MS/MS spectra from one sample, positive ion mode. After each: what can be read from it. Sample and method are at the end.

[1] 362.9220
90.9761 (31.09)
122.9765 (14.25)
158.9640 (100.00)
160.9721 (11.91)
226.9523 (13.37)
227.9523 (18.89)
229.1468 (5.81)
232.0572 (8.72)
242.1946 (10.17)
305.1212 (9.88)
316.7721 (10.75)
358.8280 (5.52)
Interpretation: Reads as inorganic or metal-containing ion. This scan alone may not settle the call. Estimated probability 0.71. Retention time: 9.8 min.

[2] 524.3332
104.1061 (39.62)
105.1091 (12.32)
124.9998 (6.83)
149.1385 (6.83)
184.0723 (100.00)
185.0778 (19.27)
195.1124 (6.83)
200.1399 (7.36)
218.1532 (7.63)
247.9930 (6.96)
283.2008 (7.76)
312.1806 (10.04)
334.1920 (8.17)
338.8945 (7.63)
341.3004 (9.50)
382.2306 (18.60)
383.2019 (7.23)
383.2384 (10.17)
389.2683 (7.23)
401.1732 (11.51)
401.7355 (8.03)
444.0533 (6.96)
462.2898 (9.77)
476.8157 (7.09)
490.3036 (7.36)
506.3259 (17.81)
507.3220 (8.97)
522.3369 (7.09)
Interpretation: Ion formula probably C25H51NO8P+. Class: Glycerophospholipids. Estimated probability 0.62. Retention time: 6.8 min.
Annotated peaks: m/z 104.1061 C5H14NO+; m/z 124.9998 C2H6O4P+; m/z 184.0723 C5H15NO4P+; m/z 195.1124 C8H20O3P+; m/z 218.1532 C14H20NO+; m/z 283.2008 C13H32O4P+; m/z 341.3004 C21H41O3+; m/z 382.2306 C17H37NO6P+; m/z 389.2683 C24H37O4+; m/z 506.3259 C25H49NO7P+

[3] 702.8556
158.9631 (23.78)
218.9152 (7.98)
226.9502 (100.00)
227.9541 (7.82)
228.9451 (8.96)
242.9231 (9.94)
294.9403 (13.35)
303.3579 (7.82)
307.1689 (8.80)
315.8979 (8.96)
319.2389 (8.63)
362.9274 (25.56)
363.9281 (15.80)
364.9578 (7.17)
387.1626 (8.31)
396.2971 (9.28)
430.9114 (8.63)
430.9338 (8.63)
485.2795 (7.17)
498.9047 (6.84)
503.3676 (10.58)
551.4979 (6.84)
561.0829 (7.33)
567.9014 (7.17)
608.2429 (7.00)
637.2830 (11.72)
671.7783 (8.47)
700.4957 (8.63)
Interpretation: Probably not a sample metabolite as such: salt cluster ion, C7H14O21P2Na9+. This scan alone may not settle the call. Estimated probability 0.80. Retention time: 9.4 min.

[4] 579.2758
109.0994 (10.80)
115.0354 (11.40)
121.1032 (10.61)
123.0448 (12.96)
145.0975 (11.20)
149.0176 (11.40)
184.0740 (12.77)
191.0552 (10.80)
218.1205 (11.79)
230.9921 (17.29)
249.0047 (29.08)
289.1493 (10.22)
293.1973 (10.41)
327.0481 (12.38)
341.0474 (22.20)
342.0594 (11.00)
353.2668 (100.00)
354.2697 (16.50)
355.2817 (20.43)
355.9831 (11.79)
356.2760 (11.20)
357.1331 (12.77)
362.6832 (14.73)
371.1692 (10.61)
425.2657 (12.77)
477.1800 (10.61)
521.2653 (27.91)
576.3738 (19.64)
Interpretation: A weak lead: SQMG 16:0, C25H48O11S, [M+Na]+. This scan alone may not settle the call. Estimated probability 0.52. Retention time: 6.3 min.
Annotated peaks: m/z 115.0354 C3H8NaO3+; m/z 123.0448 C7H7O2+; m/z 191.0552 C7H11O6+; m/z 289.1493 C14H25O4S+; m/z 293.1973 C14H29O6+; m/z 341.0474 C9H18NaO10S+; m/z 357.1331 C15H26NaO6S+; m/z 477.1800 C19H34NaO10S+

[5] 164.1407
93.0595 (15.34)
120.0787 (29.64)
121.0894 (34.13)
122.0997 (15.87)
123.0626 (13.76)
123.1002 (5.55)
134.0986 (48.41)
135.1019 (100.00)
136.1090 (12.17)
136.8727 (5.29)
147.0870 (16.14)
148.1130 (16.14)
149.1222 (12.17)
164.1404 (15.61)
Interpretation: C11H18N+; most likely C11H17N as [M+H]+. No structure assigned. Much of the strong signal is not assigned to this ion. Retention time: 9.7 min.

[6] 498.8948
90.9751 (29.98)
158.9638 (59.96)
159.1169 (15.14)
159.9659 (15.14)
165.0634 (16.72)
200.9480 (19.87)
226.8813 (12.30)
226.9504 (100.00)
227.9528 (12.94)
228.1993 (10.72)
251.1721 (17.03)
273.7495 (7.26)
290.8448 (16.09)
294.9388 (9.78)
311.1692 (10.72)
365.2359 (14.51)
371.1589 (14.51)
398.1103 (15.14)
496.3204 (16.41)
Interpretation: Reads as inorganic or metal-containing ion. This scan alone may not settle the call. Estimated probability 0.69. Retention time: 9.2 min.

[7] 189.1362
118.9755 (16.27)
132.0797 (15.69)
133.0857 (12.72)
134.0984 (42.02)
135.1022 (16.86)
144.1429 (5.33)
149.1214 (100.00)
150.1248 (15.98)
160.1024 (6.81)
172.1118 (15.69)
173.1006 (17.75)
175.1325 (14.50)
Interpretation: Composition C12H17N2+; not identified further. Much of the strong signal is not assigned to this ion. Retention time: 9.7 min.

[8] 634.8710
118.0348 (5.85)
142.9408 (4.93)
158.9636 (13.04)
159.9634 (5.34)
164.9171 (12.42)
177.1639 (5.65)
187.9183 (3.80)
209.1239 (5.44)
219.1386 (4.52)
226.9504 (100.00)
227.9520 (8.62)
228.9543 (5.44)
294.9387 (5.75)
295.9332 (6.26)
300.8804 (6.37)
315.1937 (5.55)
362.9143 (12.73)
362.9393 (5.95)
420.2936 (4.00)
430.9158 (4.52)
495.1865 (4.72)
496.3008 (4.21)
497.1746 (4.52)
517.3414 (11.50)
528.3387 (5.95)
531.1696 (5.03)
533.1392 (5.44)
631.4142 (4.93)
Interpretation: Reads as inorganic or metal-containing ion. This scan alone may not settle the call. Estimated probability 0.67. Retention time: 9.3 min.

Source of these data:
Study organism: Scleractinia
MS platform: maXis
Preparation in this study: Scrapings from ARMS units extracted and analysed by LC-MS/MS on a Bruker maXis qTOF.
Material: ARMS unit scrapings
Setting: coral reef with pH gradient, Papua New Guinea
Method: maXis qTOF LC-MS
Project: Papua New Guinea pH gradient ARMS
